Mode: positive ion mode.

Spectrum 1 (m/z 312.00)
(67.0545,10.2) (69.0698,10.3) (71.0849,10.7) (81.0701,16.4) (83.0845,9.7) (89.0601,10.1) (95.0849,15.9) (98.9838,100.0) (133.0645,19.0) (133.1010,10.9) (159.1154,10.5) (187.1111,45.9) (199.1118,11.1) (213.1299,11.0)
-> Low-mass fragments fit 89.0601 C4H9O2+, 81.0701 C6H9+, 69.0698 C5H9+, 67.0545 C5H7+. RT = 830 s

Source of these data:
Source given for the study: Water
Material: drinking water passive sampler extract
Method: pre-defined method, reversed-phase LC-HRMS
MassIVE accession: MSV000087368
